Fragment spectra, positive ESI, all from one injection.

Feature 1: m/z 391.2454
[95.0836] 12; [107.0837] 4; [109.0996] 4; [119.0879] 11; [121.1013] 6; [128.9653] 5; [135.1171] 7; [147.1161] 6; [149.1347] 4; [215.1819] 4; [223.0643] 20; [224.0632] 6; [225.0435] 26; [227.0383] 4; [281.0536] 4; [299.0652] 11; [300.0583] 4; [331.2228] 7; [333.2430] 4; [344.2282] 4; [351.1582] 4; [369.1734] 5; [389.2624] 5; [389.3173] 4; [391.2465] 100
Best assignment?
Precursor loses C2H4O2 to 331.2228. Fragments with one fitting formula: 147.1161 C11H15+, 135.1171 C10H15+, 121.1013 C9H13+. No formula scored well. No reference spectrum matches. Observed at 353 s.

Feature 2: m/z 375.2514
[81.0698] 5 (C6H9+); [93.0695] 6 (C7H9+); [95.0843] 9; [97.0651] 7 (C6H9O+); [105.0682] 5; [107.0859] 7 (C8H11+); [109.0638] 6 (C7H9O+); [109.1005] 10 (C8H13+); [121.1008] 6 (C9H13+); [123.0450] 8 (C7H7O2+); [133.1016] 9 (C10H13+); [135.0817] 5; [135.1165] 17 (C10H15+); [145.1012] 5 (C11H13+); [147.1153] 10; [149.1326] 9 (C11H17+); [159.1176] 6 (C12H15+); [161.1331] 20 (C12H17+); [173.1362] 5; [185.1312] 6 (C14H17+); [215.1798] 8 (C16H23+); [227.1836] 5; [243.2098] 5 (C18H27+); [315.2277] 8; [337.2529] 8; [355.2650] 6; [357.2822] 13; [375.2505] 100 (C23H35O4+ (precursor))
Best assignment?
Best ion formula, uncertain: C23H35O4+. Confidence 0.78. Observed at 332 s.

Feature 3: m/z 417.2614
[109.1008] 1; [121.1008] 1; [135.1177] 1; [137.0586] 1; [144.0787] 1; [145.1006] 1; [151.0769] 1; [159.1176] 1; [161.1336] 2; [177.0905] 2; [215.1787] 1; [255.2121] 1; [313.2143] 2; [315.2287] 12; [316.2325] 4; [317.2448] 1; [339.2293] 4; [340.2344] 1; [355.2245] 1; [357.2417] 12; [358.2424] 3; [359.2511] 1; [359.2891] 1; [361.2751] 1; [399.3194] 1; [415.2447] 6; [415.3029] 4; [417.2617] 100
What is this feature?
Best ion formula, uncertain: C25H37O5+. A better scan would help confirm this. Observed at 351 s.

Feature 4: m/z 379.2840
[79.0526] 10; [81.0351] 9; [81.0691] 24 (C6H9+); [83.0872] 7; [91.0537] 14 (C7H7+); [93.0690] 14 (C7H9+); [95.0490] 68 (C6H7O+); [95.0844] 22; [103.0387] 7 (C4H7O3+); [105.0703] 19 (C8H9+); [107.0489] 18 (C7H7O+); [107.0851] 22 (C8H11+); [109.1013] 12 (C8H13+); [113.0599] 100 (C6H9O2+); [119.0842] 7; [121.0646] 10 (C8H9O+); [121.0996] 22; [123.1181] 9; [131.0861] 13 (C10H11+); [133.1016] 15 (C10H13+); [135.1164] 36 (C10H15+); [143.0853] 9 (C11H11+); [147.1199] 10; [173.1335] 10 (C13H17+); [219.2100] 10 (C16H27+); [301.2534] 15 (C21H33O+ (C2H6O3 lost)); [377.2655] 18; [379.2858] 9 (C23H39O4+ (precursor))
Which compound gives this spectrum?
Best ion formula, uncertain: C23H39O4+. Confidence 0.71. Observed at 395 s.
Ranked candidates for C23H38O4 [M+H]+: Persenone A, CCCCCC=CCC=CCCCCCC=CC(=O)CC(O)COC(C)=O 49%; not listed 51%

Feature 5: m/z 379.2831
[79.0542] 11 (C6H7+); [81.0341] 11 (C5H5O+); [81.0688] 13 (C6H9+); [91.0539] 17 (C7H7+); [93.0697] 13 (C7H9+); [95.0485] 67 (C6H7O+); [95.0845] 28 (C7H11+); [96.0511] 9; [105.0704] 12 (C8H9+); [107.0488] 16 (C7H7O+); [107.0861] 12 (C8H11+); [109.1020] 9 (C8H13+); [113.0588] 100 (C6H9O2+); [121.1005] 16 (C9H13+); [129.0741] 8; [131.0861] 10 (C10H11+); [133.1009] 12 (C10H13+); [135.1181] 32; [139.0760] 12 (C8H11O2+); [145.1024] 11; [147.1180] 8; [149.1323] 10 (C11H17+); [199.1441] 8; [219.2113] 10 (C16H27+); [301.2477] 9; [319.2641] 12 (C21H35O2+ (C2H4O2 lost)); [377.2669] 12; [379.2817] 10 (C23H39O4+ (precursor))
What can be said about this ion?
Best ion formula, uncertain: C23H39O4+. Confidence 0.71. Observed at 396 s.
Ranked candidates for C23H38O4 [M+H]+: Persenone A, CCCCCC=CCC=CCCCCCC=CC(=O)CC(O)COC(C)=O 49%; not listed 51%

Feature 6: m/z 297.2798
[67.0532] 11 (C5H7+); [69.0689] 28 (C5H9+); [79.0534] 30 (C6H7+); [81.0690] 48 (C6H9+); [83.0851] 52 (C6H11+); [91.0532] 12 (C7H7+); [93.0693] 58 (C7H9+); [95.0848] 64 (C7H11+); [97.0642] 42 (C6H9O+); [97.1007] 50 (C7H13+); [107.0852] 69 (C8H11+); [109.1001] 40 (C8H13+); [111.0798] 26 (C7H11O+); [111.1164] 20 (C8H15+); [121.1010] 81 (C9H13+); [123.1171] 13 (C9H15+); [125.0965] 16 (C8H13O+); [135.1169] 100 (C10H15+); [136.1207] 11; [139.1117] 21 (C9H15O+); [149.1324] 56 (C11H17+); [150.1358] 8; [153.1280] 15 (C10H17O+); [163.1484] 29 (C12H19+); [177.1645] 20; [191.1800] 12; [247.2429] 30 (C18H31+ (CH6O2 lost)); [265.2536] 17 (C18H33O+ (CH4O lost))
Identity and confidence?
Likely formula C19H36O2 ([M+H]+, ion C19H37O2+). Class: Fatty Acyls. Confidence 0.83. Observed at 402 s.

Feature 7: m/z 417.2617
[81.0692] 1 (C6H9+); [93.0693] 1 (C7H9+); [95.0848] 1 (C7H11+); [109.1022] 2 (C8H13+); [119.0849] 1 (C9H11+); [121.0996] 1; [125.0218] 1 (C4H6NaO3+); [133.1006] 1 (C10H13+); [146.9816] 1; [147.1162] 1 (C11H15+); [149.1326] 2 (C11H17+); [151.0762] 1 (C9H11O2+); [161.1327] 1 (C12H17+); [177.0922] 1; [255.2099] 1 (C19H27+); [313.2136] 2 (C19H30NaO2+); [315.2286] 9 (C19H32NaO2+); [316.2328] 3; [317.2467] 1; [339.2296] 2; [340.2354] 1 (C21H33NaO2+•); [357.2412] 12; [358.2437] 3; [359.2546] 4 (C21H36NaO3+ (C2H2O2 lost)); [361.2705] 2 (C21H38NaO3+ (C2O2 lost)); [415.2467] 5; [415.3021] 5; [417.2614] 100 (C23H38NaO5+ (precursor))
Annotation?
Likely formula C23H38O5 ([M+Na]+, ion C23H38NaO5+). Confidence 0.90. Observed at 350 s.

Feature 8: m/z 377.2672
[87.0432] 2 (C4H7O2+); [91.0539] 3 (C7H7+); [95.0475] 12 (C4H8NaO+); [95.0867] 4; [105.0690] 2 (C8H9+); [107.0855] 2 (C8H11+); [109.1004] 3 (C8H13+); [113.0591] 15 (C6H9O2+); [119.0846] 2 (C9H11+); [121.0991] 3; [125.0204] 6 (C4H6NaO3+); [131.0870] 2; [133.1013] 3 (C10H13+); [135.1150] 2; [159.1178] 2; [173.1341] 2; [189.1609] 2; [295.2606] 6 (C17H36NaO2+ (C4H2O2 lost)); [375.2475] 3; [377.2660] 100 (C21H38NaO4+ (precursor))
What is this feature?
Likely formula C21H38O4 ([M+Na]+, ion C21H38NaO4+). A better scan would help confirm this. Confidence 0.72. Observed at 405 s.
Ranked candidates for C21H38O4 [M+Na]+: Persenone B, CCCCCCCCCCCCCC=CC(=O)CC(O)COC(C)=O 39%; not listed 61%

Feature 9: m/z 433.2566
[81.0685] 3; [107.0849] 2 (C8H11+); [133.1009] 4 (C10H13+); [135.1177] 3 (C10H15+); [147.1150] 5; [159.1167] 3 (C12H15+); [161.1321] 3 (C12H17+); [165.0922] 5; [173.1324] 3 (C13H17+); [175.1479] 3 (C13H19+); [187.1499] 2; [189.1640] 2 (C14H21+); [255.2115] 8 (C19H27+); [273.2225] 6 (C19H29O+); [295.1500] 2 (C14H24NaO5+); [329.2085] 5 (C19H30NaO3+); [331.2251] 7; [333.2377] 2 (C19H34NaO3+); [355.2280] 3 (C23H31O3+ (H7NaO3 lost)); [357.2385] 3 (C21H34NaO3+ (C2H4O3 lost)); [357.2799] 4; [373.2362] 15; [374.2439] 3; [375.2467] 4; [397.3174] 2; [431.2397] 16; [431.3178] 5; [433.2560] 100 (C23H38NaO6+ (precursor))
Annotation?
Likely formula C23H38O6 ([M+Na]+, ion C23H38NaO6+). Confidence 0.94. Observed at 323 s.

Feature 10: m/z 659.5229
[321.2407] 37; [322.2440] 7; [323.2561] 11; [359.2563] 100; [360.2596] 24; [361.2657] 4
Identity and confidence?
Tentative formulas, best first: C36H71N2O8+ (score 0.09, explains 95%). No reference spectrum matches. Observed at 366 s.

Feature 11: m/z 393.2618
[93.0692] 5 (C7H9+); [149.0220] 5; [223.0949] 5 (C10H16NaO4+); [333.2389] 11 (C19H34NaO3+ (C2H4O2 lost)); [345.2401] 32 (C20H34NaO3+ (CH4O2 lost)); [346.2405] 10; [391.3162] 4; [393.2621] 100 (C21H38NaO5+ (precursor))
Best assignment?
Best ion formula, uncertain: C21H38NaO5+. A better scan would help confirm this. Confidence 0.69. Observed at 388 s.
Ranked candidates for C21H38O5 [M+Na]+: 1,4r-diacetoxy-2r-hydroxy-n-heptadeca-16-ene, C=CCCCCCCCCCCCC(CC(O)COC(C)=O)OC(C)=O 7%; 1,2r-diacetoxy-4r-hydroxy-n-heptadeca-16-ene, C=CCCCCCCCCCCCC(O)CC(COC(C)=O)OC(C)=O 3%; not listed 90%

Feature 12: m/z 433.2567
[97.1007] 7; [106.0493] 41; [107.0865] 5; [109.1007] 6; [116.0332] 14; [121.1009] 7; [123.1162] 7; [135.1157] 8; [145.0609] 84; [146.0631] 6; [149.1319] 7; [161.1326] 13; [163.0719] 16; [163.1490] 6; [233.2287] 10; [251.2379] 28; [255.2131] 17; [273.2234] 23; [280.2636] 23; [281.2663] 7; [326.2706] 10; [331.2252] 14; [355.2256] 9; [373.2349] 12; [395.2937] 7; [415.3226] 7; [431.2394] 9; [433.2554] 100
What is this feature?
Best ion formula, uncertain: C25H37O6+. A better scan would help confirm this. Observed at 332 s.

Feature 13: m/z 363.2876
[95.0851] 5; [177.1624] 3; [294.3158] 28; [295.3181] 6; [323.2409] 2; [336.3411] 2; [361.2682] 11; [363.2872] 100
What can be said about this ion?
Composition C21H40NaO3+; not identified further. Another ion of the same compound would help confirm this. Observed at 370 s.

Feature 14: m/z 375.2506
[95.0849] 13 (C7H11+); [109.0987] 4; [113.0572] 5 (C4H10NaO2+); [120.0773] 8; [121.0676] 6; [125.0214] 7 (C4H6NaO3+); [147.1172] 5 (C11H15+); [360.3267] 5; [373.2349] 12; [375.2500] 100 (C21H36NaO4+ (precursor))
Identity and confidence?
Best ion formula, uncertain: C21H36NaO4+. Confidence 0.66. Observed at 384 s.
Ranked candidates for C21H36O4 [M+Na]+: 6-oxo-6-[(3Z,6Z)-pentadeca-3,6-dienoxy]hexanoic acid, CCCCCCCCC=CCC=CCCOC(=O)CCCCC(=O)O 15%; 5-(7-carboxyheptyl)-2-hexylcyclohex-3-ene-1-carboxylic acid, CCCCCCC1C=CC(CCCCCCCC(=O)O)CC1C(=O)O 6%; not listed 79%

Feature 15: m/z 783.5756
[401.2668] 36; [402.2702] 10; [403.2824] 100; [404.2858] 26; [405.2951] 9 (C23H42NaO4+)
What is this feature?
Best ion formula, uncertain: C46H80NaO8+. Confidence 0.60. Observed at 402 s.

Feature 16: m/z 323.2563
[69.0691] 24 (C5H9+); [81.0689] 42 (C6H9+); [83.0845] 48 (C6H11+); [93.0704] 51 (C7H9+); [95.0856] 52 (C7H11+); [97.0632] 38 (C4H10NaO+); [97.0996] 47; [107.0853] 56 (C8H11+); [109.1001] 43 (C8H13+); [111.0802] 26 (C7H11O+); [111.1170] 15 (C8H15+); [121.1012] 79 (C9H13+); [123.1162] 19 (C9H15+); [125.0968] 50 (C8H13O+); [135.1174] 100 (C10H15+); [136.1199] 17; [137.1306] 15; [139.1121] 47 (C9H15O+); [149.1320] 68 (C11H17+); [153.1268] 44 (C10H17O+); [163.1481] 43 (C12H19+); [167.1441] 22; [177.1631] 30 (C13H21+); [181.1589] 20 (C12H21O+); [191.1785] 27; [247.2430] 72 (C18H31+ (H5NaO3 lost)); [265.2524] 28 (C18H33O+ (H3NaO2 lost)); [323.2574] 97 (C18H36NaO3+ (precursor))
Identity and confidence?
Best ion formula, uncertain: C18H36NaO3+. Confidence 0.75. Observed at 358 s.
Ranked candidates for C18H36O3 [M+Na]+: 18-hydroxyoctadecanoic acid, O=C(O)CCCCCCCCCCCCCCCCCO 24%; 10(S)-Hydroxyoctadecanoic acid, CCCCCCCCC(O)CCCCCCCCC(=O)O 11%; 9-hydroxy-octadecanoate, CCCCCCCCCC(O)CCCCCCCC(=O)O 4%; 11-Hydroxystearic acid, CCCCCCCC(O)CCCCCCCCCC(=O)O 4%; not listed 57%

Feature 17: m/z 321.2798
[67.0534] 24 (C5H7+); [69.0700] 10 (C5H9+); [79.0539] 27 (C6H7+); [81.0327] 17 (C5H5O+); [81.0684] 64; [83.0844] 12; [87.0431] 20 (C4H7O2+); [91.0531] 27 (C7H7+); [93.0687] 37; [95.0492] 47 (C6H7O+); [95.0852] 63 (C7H11+); [97.0650] 9 (C6H9O+); [97.1010] 8 (C7H13+); [105.0695] 33 (C8H9+); [107.0856] 23 (C8H11+); [109.1005] 27 (C8H13+); [113.0592] 100 (C6H9O2+); [114.0611] 8; [119.0858] 21 (C9H11+); [121.1001] 26 (C9H13+); [131.0846] 12 (C10H11+); [133.1016] 20 (C10H13+); [135.1162] 12 (C10H15+); [145.1016] 11 (C11H13+); [147.1163] 11 (C11H15+); [149.1326] 13 (C11H17+); [161.1332] 9 (C12H17+); [321.2790] 32 (C21H37O2+ (precursor))
Which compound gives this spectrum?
Likely formula C21H36O2 ([M+H]+, ion C21H37O2+). Confidence 0.72. Observed at 398 s.

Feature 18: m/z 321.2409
[67.0530] 5; [79.0531] 6 (C6H7+); [81.0691] 8 (C6H9+); [87.0437] 4 (C4H7O2+); [91.0537] 8 (C7H7+); [93.0691] 12 (C7H9+); [95.0484] 45 (C6H7O+); [95.0851] 9 (C7H11+); [96.0517] 4; [105.0690] 9 (C8H9+); [107.0851] 5 (C8H11+); [113.0593] 100 (C6H9O2+); [114.0622] 6; [117.0695] 5 (C9H9+); [119.0854] 5 (C9H11+); [121.1007] 6 (C9H13+); [131.0852] 8 (C10H11+); [133.1008] 6 (C10H13+); [135.1164] 5 (C10H15+); [139.0758] 6 (C8H11O2+); [145.1016] 8 (C11H13+); [147.1172] 5 (C11H15+); [159.1170] 5 (C12H15+); [321.2408] 29 (C18H34NaO3+ (precursor))
What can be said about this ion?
[M+Na]+ of C18H34O3; best candidate, uncertain: 10-Oxooctadecanoic acid, CCCCCCCCC(=O)CCCCCCCCC(=O)O. Class: Fatty Acyls. Another ion of the same compound would help confirm this. Confidence 0.59. Observed at 367 s.

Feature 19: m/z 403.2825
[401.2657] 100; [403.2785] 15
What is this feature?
Best ion formula, uncertain: C23H40NaO4+. A better scan would help confirm this. Observed at 389 s.

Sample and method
Species: Homo sapiens
MS platform: maXis
Study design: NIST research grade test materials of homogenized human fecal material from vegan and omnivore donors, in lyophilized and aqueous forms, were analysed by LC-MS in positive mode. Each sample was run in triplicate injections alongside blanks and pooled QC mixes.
Material: homogenized human fecal material
Method: positive polarity, maXis Q-TOF
Title: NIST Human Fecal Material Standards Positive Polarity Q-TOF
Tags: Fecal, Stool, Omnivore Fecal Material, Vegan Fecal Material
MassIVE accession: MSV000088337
